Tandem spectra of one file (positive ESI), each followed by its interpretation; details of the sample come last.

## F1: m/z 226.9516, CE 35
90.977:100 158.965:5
Reads as salt cluster ion (C3H3O6Na4+). Confidence 0.97. Retention time: 0.6 min.

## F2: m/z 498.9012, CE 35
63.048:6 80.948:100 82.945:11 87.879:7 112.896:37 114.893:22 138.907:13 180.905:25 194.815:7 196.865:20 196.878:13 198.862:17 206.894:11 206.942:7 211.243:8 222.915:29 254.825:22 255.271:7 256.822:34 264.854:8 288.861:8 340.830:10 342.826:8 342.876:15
Likely inorganic or metal-containing ion. Confidence 0.80. Retention time: 0.6 min.

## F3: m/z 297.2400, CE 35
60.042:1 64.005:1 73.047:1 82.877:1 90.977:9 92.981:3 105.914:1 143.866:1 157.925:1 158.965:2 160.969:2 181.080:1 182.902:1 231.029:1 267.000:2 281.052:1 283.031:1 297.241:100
Likely siloxane background ion. This scan alone may not settle the call. Confidence 0.93. Retention time: 0.6 min.

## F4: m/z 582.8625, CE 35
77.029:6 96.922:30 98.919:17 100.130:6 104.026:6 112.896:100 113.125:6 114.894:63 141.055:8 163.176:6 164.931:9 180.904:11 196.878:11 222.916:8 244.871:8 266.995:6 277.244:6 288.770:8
Likely inorganic or metal-containing ion. Confidence 0.80. Retention time: 0.7 min.

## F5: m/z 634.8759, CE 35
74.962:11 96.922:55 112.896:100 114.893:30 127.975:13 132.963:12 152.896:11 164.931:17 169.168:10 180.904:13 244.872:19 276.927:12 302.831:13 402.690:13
Likely inorganic or metal-containing ion. Confidence 0.80. The spectrum may be mixed. Retention time: 0.7 min.

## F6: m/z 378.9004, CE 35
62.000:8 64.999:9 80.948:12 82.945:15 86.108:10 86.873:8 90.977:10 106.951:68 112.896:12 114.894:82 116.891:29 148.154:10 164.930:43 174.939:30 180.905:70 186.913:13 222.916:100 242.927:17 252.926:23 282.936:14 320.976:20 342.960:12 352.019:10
Likely inorganic or metal-containing ion. Confidence 0.80. Retention time: 0.6 min.

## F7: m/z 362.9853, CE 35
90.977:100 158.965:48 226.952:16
Likely inorganic or metal-containing ion. Confidence 0.80. The spectrum may be mixed. Retention time: 0.6 min.

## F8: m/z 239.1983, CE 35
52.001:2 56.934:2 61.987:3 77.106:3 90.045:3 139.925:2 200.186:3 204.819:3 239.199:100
Best ion formula, uncertain: C13H28NaO2+. This ion alone may not settle the call. Retention time: 0.6 min.

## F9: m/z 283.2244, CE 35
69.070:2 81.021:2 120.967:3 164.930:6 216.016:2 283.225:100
Composition C15H32NaO3+; not identified further. This ion alone may not settle the call. Retention time: 0.6 min.

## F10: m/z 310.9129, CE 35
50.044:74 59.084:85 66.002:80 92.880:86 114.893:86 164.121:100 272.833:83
Likely inorganic or metal-containing ion. This scan alone may not settle the call. Confidence 0.78. Retention time: 0.6 min.

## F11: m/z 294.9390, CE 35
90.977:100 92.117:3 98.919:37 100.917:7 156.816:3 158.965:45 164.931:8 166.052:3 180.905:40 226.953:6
Likely inorganic or metal-containing ion. Confidence 0.80. Retention time: 0.6 min.

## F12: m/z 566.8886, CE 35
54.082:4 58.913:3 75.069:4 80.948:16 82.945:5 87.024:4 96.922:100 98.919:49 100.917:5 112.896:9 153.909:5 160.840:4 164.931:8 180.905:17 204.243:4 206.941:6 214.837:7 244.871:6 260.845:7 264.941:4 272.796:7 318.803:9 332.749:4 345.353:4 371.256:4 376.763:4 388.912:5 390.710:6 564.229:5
Likely inorganic or metal-containing ion. Confidence 0.80. Retention time: 0.7 min.

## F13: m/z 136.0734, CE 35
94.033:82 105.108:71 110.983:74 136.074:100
Composition C6H11NNaO+; not identified further. This ion alone may not settle the call. Much of the strong signal is not assigned to this ion. Retention time: 0.6 min.

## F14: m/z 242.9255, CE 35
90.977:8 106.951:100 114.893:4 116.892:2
Likely inorganic or metal-containing ion. Confidence 0.80. Retention time: 0.6 min.

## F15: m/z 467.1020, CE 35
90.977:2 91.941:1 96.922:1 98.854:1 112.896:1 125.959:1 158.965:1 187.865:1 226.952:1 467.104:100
Likely inorganic or metal-containing ion. Confidence 0.65. Retention time: 0.6 min.

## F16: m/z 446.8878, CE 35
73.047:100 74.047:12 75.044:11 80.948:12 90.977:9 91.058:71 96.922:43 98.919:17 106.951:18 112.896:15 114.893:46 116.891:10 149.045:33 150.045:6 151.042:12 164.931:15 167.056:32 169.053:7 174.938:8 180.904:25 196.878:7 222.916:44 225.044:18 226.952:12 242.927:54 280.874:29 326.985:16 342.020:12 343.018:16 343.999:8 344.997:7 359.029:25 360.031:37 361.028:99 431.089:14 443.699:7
Likely inorganic or metal-containing ion. This scan alone may not settle the call. Confidence 0.78. Retention time: 0.6 min.

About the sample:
Sample origin: Vibrio cholerae
MS platform: Thermo Fusion Orbitrap
Study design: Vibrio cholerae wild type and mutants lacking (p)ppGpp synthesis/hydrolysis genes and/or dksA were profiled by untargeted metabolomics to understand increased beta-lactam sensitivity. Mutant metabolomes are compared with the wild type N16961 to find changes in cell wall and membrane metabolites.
Material: bacterial cells
Strain: N16961 background
Method: rp pos
Dataset: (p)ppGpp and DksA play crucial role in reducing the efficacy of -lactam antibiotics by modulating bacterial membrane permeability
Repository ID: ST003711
